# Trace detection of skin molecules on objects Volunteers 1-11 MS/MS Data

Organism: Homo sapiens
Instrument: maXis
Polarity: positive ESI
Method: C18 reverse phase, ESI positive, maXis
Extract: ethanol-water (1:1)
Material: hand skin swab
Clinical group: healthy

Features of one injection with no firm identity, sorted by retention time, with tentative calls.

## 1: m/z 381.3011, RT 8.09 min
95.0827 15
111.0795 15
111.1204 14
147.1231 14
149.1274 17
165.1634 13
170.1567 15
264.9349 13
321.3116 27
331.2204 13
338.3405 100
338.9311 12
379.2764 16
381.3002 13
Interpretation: Low-mass fragments fit 165.1634 C12H21+, 149.1274 C6H17N2O2+, 147.1231 C5H15N4O+. Formula: undetermined. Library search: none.

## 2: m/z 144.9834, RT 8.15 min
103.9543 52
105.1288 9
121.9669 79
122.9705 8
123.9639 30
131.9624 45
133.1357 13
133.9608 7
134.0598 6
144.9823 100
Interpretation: Reads as inorganic or metal-containing ion.

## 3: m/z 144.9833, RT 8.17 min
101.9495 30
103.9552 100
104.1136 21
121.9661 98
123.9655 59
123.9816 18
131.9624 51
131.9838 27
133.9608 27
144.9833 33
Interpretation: Reads as inorganic or metal-containing ion.

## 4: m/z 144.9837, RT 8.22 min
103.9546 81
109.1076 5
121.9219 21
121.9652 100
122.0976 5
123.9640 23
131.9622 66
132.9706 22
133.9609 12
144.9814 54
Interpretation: Reads as inorganic or metal-containing ion.

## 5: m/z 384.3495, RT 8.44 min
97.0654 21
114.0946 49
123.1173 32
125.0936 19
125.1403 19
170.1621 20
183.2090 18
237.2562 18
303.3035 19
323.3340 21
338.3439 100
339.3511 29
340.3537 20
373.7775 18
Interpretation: Composition C23H46NO3+; not identified further.

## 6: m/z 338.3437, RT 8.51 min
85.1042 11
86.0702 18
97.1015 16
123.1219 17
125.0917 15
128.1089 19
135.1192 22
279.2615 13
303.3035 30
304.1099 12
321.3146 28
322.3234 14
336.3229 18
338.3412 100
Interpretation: Ion formula probably C22H44NO+.

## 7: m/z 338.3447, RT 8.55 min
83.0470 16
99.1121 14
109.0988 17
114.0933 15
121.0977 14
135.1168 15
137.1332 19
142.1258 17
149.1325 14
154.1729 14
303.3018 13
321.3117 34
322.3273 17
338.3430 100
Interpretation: Composition C22H44NO+; not identified further.

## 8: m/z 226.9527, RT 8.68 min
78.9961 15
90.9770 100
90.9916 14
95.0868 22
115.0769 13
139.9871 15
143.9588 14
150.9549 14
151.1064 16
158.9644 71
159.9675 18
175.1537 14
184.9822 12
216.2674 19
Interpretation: Reads as inorganic or metal-containing ion. A better scan would help confirm this.

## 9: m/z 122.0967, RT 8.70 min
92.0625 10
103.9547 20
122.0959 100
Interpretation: Ion formula probably C8H12N+. A better scan would help confirm this.

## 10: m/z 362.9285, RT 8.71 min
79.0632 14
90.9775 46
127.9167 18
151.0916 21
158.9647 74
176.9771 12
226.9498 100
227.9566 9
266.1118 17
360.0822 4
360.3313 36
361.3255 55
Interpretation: Reads as inorganic or metal-containing ion.

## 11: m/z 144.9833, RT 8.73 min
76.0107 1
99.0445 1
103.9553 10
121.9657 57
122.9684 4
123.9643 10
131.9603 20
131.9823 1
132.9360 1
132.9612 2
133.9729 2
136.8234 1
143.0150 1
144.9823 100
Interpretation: Reads as inorganic or metal-containing ion. A better scan would help confirm this.

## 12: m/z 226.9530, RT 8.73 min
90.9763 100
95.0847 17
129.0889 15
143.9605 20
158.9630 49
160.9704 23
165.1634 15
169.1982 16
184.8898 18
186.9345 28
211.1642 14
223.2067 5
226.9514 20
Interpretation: Reads as salt cluster ion (C3HO4F3Na3+). A better scan would help confirm this.

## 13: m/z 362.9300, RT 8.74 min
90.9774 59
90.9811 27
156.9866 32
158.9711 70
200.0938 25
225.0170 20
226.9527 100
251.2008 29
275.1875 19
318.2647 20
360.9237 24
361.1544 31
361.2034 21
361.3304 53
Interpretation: Reads as inorganic or metal-containing ion. A better scan would help confirm this.

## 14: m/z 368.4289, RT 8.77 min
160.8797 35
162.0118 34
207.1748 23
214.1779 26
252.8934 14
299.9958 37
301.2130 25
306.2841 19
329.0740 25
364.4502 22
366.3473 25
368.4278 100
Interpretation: Ion formula probably C25H54N+. Some main peaks are unassigned, so the spectrum may be mixed.

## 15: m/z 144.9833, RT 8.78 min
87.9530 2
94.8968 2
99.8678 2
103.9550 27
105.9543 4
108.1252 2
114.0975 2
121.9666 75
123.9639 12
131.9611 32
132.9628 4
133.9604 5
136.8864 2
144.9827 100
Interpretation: Reads as inorganic or metal-containing ion.

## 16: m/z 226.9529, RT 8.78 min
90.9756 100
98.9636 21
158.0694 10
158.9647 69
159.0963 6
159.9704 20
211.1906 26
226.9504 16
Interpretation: Reads as inorganic or metal-containing ion.

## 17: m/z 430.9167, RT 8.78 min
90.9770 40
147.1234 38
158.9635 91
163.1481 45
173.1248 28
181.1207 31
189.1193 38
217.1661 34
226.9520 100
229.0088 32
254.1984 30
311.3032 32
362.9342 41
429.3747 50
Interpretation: Low-mass fragments fit 163.1481 C12H19+, 147.1234 C5H15N4O+. Formula: undetermined. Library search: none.

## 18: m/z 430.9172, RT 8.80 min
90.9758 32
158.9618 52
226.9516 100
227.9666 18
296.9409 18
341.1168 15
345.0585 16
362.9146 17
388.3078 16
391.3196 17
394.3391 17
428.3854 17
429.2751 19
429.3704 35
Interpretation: Reads as inorganic or metal-containing ion. A better scan would help confirm this.

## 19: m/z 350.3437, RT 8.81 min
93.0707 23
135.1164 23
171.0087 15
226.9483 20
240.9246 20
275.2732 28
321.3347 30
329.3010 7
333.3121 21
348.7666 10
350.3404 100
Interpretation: Low-mass fragments fit 135.1164 C10H15+, 93.0707 C7H9+. Formula: undetermined. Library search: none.

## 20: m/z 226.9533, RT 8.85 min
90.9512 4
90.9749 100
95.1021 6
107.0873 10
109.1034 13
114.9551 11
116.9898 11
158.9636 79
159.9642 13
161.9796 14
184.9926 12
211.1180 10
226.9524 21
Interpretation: Reads as salt cluster ion (C3HO4F3Na3+).

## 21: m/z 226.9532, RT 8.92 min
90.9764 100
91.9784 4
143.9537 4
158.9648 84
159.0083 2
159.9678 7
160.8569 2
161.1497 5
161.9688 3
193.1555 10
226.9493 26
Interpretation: Reads as inorganic or metal-containing ion.

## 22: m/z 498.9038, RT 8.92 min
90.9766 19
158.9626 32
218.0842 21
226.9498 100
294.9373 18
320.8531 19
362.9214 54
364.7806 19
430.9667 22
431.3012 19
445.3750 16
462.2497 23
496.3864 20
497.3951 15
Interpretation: Reads as inorganic or metal-containing ion. A better scan would help confirm this.

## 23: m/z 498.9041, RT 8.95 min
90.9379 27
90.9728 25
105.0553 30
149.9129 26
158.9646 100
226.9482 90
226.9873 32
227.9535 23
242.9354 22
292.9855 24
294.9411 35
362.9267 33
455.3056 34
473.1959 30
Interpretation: Reads as inorganic or metal-containing ion. A better scan would help confirm this.

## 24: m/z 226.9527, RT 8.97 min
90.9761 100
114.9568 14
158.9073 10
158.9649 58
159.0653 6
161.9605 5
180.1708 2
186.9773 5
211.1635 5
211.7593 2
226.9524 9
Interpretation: Reads as salt cluster ion (C3HO4F3Na3+). A better scan would help confirm this.

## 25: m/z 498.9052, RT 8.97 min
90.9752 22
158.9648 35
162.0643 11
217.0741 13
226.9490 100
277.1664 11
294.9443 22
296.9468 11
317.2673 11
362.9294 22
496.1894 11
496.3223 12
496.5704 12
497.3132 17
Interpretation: Reads as inorganic or metal-containing ion. A better scan would help confirm this.

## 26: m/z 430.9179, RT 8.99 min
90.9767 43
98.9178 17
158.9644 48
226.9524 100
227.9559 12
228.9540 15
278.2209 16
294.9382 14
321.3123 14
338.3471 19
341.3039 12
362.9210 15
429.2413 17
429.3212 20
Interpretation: Reads as inorganic or metal-containing ion.

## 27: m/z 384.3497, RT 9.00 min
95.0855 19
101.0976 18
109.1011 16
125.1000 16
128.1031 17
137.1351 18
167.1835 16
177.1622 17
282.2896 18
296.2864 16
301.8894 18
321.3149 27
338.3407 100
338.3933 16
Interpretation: Composition C23H46NO3+; not identified further.

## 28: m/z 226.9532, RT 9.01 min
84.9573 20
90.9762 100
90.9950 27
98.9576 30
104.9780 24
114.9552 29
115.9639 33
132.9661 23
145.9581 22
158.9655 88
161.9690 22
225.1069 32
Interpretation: Reads as salt cluster ion (C3HO4F3Na3+). A better scan would help confirm this.

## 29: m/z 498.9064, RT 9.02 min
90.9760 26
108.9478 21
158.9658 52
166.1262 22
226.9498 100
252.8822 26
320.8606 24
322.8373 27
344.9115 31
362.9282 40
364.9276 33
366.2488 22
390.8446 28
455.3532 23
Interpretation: Reads as inorganic or metal-containing ion. A better scan would help confirm this.
